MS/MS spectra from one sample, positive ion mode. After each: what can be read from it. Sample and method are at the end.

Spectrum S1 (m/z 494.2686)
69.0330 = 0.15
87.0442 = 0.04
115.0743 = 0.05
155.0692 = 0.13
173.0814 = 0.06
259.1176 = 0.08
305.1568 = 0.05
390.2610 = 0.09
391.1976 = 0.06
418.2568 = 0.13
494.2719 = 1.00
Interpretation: Best ion formula, uncertain: C24H41NNaO8+. A better scan would help confirm this. RT = 560 s.
Assigned peaks: 69.0330: C4H5O+ | 87.0442: C4H7O2+ | 115.0743: C6H11O2+ | 155.0692: C8H11O3+ | 259.1176: C13H18NNaO3+• | 305.1568: C12H26NaO7+ (loss of C12H15NO) | 418.2568: C24H36NO5+ (loss of H5NaO3) | 494.2719: C24H41NNaO8+ (precursor)

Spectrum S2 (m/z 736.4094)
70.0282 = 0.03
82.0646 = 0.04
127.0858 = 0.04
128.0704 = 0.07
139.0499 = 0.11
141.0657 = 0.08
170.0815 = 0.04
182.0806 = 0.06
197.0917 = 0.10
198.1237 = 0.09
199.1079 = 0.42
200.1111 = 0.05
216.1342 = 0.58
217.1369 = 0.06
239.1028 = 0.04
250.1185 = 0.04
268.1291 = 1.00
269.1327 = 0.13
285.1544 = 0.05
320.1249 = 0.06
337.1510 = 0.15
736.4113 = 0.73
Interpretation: Small ions: 141.0657 C6H9N2O2+, 139.0499 C6H7N2O2+, 128.0704 C6H10NO2+. No formula scored well. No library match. RT = 563 s

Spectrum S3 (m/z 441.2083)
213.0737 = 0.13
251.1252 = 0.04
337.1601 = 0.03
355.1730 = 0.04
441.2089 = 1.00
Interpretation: C20H34NaO9+; most likely C20H34O9 as [M+Na]+. No structure assigned. RT = 566 s

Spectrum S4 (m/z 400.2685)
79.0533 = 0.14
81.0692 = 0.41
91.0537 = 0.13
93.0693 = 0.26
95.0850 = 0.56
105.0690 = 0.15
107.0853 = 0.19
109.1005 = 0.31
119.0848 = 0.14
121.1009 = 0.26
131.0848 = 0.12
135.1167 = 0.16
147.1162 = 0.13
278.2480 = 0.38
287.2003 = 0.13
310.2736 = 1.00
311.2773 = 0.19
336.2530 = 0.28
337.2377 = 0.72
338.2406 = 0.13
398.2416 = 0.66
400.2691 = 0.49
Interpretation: Best ion formula, uncertain: C21H38NO6+. A better scan would help confirm this. RT = 567 s.
Assigned peaks: 79.0533: C6H7+ | 81.0692: C6H9+ | 91.0537: C7H7+ | 93.0693: C7H9+ | 95.0850: C7H11+ | 105.0690: C8H9+ | 107.0853: C8H11+ | 109.1005: C8H13+ | 119.0848: C9H11+ | 121.1009: C9H13+ | 131.0848: C10H11+ | 135.1167: C10H15+ | 147.1162: C11H15+ | 287.2003: C19H27O2+ (loss of C2H11NO4) | 310.2736: C19H36NO2+ (loss of C2H2O4) | 336.2530: C20H34NO3+ (loss of CH2O2 + H2O) | 400.2691: C21H38NO6+ (precursor)

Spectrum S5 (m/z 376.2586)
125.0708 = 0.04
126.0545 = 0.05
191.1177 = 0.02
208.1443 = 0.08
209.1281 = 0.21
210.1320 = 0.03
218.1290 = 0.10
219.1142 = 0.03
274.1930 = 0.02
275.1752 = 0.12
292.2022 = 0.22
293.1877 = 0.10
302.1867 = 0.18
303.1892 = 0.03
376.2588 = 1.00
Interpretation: [M+H]+ of C21H33N3O3, probably CC(C)(C)C(=O)Nc1cc(NC(=O)C(C)(C)C)cc(NC(=O)C(C)(C)C)c1. Class: Benzene and substituted derivatives. RT = 568 s.
Ranked candidates for C21H33N3O3 [M+H]+: CC(C)(C)C(=O)Nc1cc(NC(=O)C(C)(C)C)cc(NC(=O)C(C)(C)C)c1, p=71% | something else, p=29%
Assigned peaks: 125.0708: C6H9N2O+ | 126.0545: C6H8NO2+ | 191.1177: C11H15N2O+ (loss of C10H19NO2) | 208.1443: C11H18N3O+ (loss of C10H16O2) | 209.1281: C11H17N2O2+ (loss of C10H17NO) | 218.1290: C14H18O2+• | 275.1752: C16H23N2O2+ (*c1cc(NC(=O)C(C)(C)C)cc(NC(=O)C(C)(C)C)c1) | 292.2022: C18H28O3+• | 302.1867: C19H26O3+• | 376.2588: C21H34N3O3+ (precursor)

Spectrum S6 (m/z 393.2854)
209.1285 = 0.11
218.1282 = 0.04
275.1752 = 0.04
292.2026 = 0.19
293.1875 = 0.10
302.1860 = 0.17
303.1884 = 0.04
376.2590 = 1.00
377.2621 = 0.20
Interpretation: Tentatively CC(C)(C)C(=O)Nc1cc(NC(=O)C(C)(C)C)cc(NC(=O)C(C)(C)C)c1 (C21H33N3O3, [M+NH4]+). Class: Benzene and substituted derivatives. RT = 570 s.
Ranked candidates for C21H33N3O3 [M+NH4]+: CC(C)(C)C(=O)Nc1cc(NC(=O)C(C)(C)C)cc(NC(=O)C(C)(C)C)c1, p=67% | N-[3,5-bis(2-methylbutanoylamino)phenyl]-2-methylbutanamide, CCC(C)C(=O)Nc1cc(NC(=O)C(C)CC)cc(NC(=O)C(C)CC)c1, p=5% | something else, p=28%
Assigned peaks: 209.1285: C11H17N2O2+ (loss of C10H20N2O) | 218.1282: C12H16N3O+ (loss of C9H21NO2) | 292.2026: C18H28O3+• | 302.1860: C19H26O3+• | 376.2590: C21H34N3O3+ (loss of NH3)

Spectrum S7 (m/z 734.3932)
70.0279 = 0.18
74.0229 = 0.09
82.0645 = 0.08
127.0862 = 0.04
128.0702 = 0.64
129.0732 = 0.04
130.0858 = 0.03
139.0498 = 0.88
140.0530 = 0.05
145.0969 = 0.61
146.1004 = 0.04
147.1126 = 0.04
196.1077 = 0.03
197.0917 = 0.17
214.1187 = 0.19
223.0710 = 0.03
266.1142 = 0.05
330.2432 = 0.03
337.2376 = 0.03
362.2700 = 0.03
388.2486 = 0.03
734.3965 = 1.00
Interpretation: Small ions: 145.0969 C6H13N2O2+, 139.0498 C6H7N2O2+, 128.0702 C6H10NO2+, 127.0862 C6H11N2O+, 82.0645 C5H8N+, 74.0229 C2H4NO2+, 70.0279 C3H4NO+. No formula scored well. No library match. RT = 573 s

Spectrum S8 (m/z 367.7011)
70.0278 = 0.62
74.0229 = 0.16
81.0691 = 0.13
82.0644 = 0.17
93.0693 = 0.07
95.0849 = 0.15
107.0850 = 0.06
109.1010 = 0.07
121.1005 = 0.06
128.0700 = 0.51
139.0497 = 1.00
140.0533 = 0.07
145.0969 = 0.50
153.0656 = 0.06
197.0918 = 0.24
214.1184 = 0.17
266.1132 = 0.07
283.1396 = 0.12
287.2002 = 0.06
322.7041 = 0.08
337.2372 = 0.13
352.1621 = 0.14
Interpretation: Small ions: 153.0656 C7H9N2O2+, 145.0969 C6H13N2O2+, 139.0497 C6H7N2O2+, 128.0700 C6H10NO2+, 121.1005 C9H13+, 109.1010 C8H13+, 107.0850 C8H11+, 95.0849 C7H11+, 93.0693 C7H9+, 82.0644 C5H8N+, 81.0691 C6H9+, 74.0229 C2H4NO2+. No formula scored well. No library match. RT = 574 s

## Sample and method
Organism: Burkholderia cenocepacia
MS platform: impact II
Genotype: wild type
Strain: J2315
Method: positive mode, impact II
Extract: C18 SPE
Medium: M9 minimal medium
Project: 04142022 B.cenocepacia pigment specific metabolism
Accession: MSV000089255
